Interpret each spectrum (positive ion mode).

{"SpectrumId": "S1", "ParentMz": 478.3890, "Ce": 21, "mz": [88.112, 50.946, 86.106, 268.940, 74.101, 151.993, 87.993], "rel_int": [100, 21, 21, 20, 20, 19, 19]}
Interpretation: Ion formula probably C29H52NO4+. Much of the strong signal is not assigned to this ion. Retention time: 3.8 min.

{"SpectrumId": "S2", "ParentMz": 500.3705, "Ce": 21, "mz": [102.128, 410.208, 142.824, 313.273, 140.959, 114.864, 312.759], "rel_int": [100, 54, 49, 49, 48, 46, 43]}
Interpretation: Ion formula probably C29H51NNaO4+. This ion alone may not settle the call. Much of the strong signal is not assigned to this ion. Retention time: 3.8 min.

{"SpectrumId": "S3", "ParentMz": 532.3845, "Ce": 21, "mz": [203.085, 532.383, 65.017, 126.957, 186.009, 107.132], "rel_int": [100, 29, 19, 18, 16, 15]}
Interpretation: [M+NH4]+ of C28H50O8; best candidate, uncertain: CC(C)(C)CC(C)(C)c1ccc(OCCOCCOCCOCCOCCOCCOCCO)cc1. A better scan would help confirm this. Retention time: 3.8 min.
Fragment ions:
  m/z 532.383 precursor
  m/z 203.085 C16H11+
Possible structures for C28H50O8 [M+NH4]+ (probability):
  CC(C)(C)CC(C)(C)c1ccc(OCCOCCOCCOCCOCCOCCOCCO)cc1 0.62
  CCCCCC(C)(C)c1ccc(OCCOCCOCCOCCOCCOCCOCCO)cc1 0.04
  something else 0.34

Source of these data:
Source: Homo sapiens; human cytomegalovirus
Instrument: Thermo Orbitrap Exploris 240
Study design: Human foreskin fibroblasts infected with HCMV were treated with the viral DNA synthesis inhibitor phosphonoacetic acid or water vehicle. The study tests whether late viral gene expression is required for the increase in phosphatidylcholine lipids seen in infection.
Treatment: HCMV infection with vehicle (water)
Strain: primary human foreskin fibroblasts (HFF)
Method: positive mode, reversed phase C18
Time: 72 hours post infection
Material: cultured primary fibroblast cells
Study: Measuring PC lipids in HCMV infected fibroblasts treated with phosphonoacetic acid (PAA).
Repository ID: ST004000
